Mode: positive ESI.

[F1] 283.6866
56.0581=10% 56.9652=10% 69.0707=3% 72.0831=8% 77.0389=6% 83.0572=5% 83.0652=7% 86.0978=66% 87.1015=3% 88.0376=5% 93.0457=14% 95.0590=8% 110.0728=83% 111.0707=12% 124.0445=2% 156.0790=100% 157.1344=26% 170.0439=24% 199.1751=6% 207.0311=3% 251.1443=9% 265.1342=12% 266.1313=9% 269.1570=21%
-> Low-mass fragments fit 77.0389 C6H5+. Eluted at 480 s.

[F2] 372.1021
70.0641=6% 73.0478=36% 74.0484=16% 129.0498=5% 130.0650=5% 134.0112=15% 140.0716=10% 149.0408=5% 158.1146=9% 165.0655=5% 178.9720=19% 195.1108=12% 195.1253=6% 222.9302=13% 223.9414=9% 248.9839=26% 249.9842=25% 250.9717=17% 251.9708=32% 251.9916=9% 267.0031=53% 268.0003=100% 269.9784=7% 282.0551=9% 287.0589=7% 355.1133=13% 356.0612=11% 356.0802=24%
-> Low-mass fragments fit 140.0716 C7H10NO2+, 70.0641 C4H8N+. Eluted at 480 s.

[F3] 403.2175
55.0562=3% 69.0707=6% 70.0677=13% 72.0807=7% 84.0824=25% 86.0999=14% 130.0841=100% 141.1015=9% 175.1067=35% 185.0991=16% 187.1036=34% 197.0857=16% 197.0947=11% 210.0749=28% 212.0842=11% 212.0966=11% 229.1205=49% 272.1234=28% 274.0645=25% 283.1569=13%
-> Low-mass fragments fit 72.0807 C4H10N+, 69.0707 C5H9+. Eluted at 480 s.

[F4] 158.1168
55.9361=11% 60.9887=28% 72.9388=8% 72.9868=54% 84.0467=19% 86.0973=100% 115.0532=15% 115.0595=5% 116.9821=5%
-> Likely formula C8H15NO2 ([M+H]+, ion C8H16NO2+). Eluted at 480 s.

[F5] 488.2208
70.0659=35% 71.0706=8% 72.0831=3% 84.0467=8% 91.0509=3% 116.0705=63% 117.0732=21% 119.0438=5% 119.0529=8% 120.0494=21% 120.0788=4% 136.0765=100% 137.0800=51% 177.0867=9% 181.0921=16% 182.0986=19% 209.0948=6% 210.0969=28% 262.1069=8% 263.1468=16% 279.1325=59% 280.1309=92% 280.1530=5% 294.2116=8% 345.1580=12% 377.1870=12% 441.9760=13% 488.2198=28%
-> Likely formula C24H30N4O7 ([M+H]+, ion C24H31N4O7+). What was isolated is the M+1 isotope of that ion. Confidence 0.91. Eluted at 479 s.

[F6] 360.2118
55.0565=16% 70.0663=100%(C4H8N+) 72.0822=82% 84.0453=25%(C4H6NO+) 86.0978=28% 98.0599=6%(C5H8NO+) 102.0537=14% 120.0817=13%(C8H10N+) 126.0554=5%(C6H8NO2+) 132.1031=16%(C6H14NO2+) 148.0682=9% 156.0993=9% 166.0866=7%(C9H12NO2+) 183.1104=7% 183.1315=6% 185.1713=6% 195.1124=4%(C10H15N2O2+) 197.1306=41% 201.1228=93%(C9H17N2O3+) 213.1006=4% 213.1269=10%(C15H17O+) 217.1308=8% 217.1391=8% 225.1242=4% 229.1162=52% 243.1334=59%(C11H19N2O4+) 245.1214=9% 263.1409=95%(C14H19N2O3+ (C2H11NO3 lost))
-> Tentatively Val-Glu-Ile, CCC(C)C(NC(=O)C(CCC(=O)O)NC(=O)C(N)C(C)C)C(=O)O or a related isomer (C16H29N3O6, [M+H]+). Confidence 0.50. Eluted at 481 s.

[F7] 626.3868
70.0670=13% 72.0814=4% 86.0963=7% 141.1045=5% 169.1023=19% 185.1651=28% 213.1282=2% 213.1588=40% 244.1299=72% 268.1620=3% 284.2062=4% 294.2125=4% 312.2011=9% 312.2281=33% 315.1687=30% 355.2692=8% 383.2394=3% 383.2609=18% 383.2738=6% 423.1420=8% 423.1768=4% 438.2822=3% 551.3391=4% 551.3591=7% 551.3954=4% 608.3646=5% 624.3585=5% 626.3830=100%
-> Mass differences fit C2H5NO2 to 551.3591. Low-mass fragments fit 169.1023 C13H13+, 86.0963 C5H12N+, 72.0814 C4H10N+. Eluted at 483 s.

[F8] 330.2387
55.0585=6% 57.0604=2% 69.0711=13% 70.0661=5%(C4H8N+) 71.0711=1% 72.0827=54% 73.0856=1% 86.0294=1% 86.0976=100%(C5H12N+) 118.0844=2% 169.1289=3% 170.1364=4% 171.1398=5% 171.1473=2% 184.0714=1% 185.1646=92%(C10H21N2O+) 185.9971=1% 197.1308=1% 198.1260=3% 199.1394=2% 213.1593=28%(C11H21N2O2+) 217.1534=24%
-> Likely formula C16H31N3O4 ([M+H]+, ion C16H32N3O4+). This scan alone may not settle the call. Confidence 0.89. Eluted at 484 s.
Possible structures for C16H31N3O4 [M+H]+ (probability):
  0.09 Leu-Val-Val, CC(C)CC(N)C(=O)NC(C(=O)NC(C(=O)O)C(C)C)C(C)C
  0.04 Ile-Val-Val, CCC(C)C(N)C(=O)NC(C(=O)NC(C(=O)O)C(C)C)C(C)C
  0.04 Val-Ile-Val, CCC(C)C(NC(=O)C(N)C(C)C)C(=O)NC(C(=O)O)C(C)C
  0.03 Val-Leu-Val, CC(C)CC(NC(=O)C(N)C(C)C)C(=O)NC(C(=O)O)C(C)C
  0.80 not listed

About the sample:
Source given for the study: vinegar
Mass spectrometer: Agilent 5977B,  TripleTOF5600
Sample: material: commercial vinegar
Study: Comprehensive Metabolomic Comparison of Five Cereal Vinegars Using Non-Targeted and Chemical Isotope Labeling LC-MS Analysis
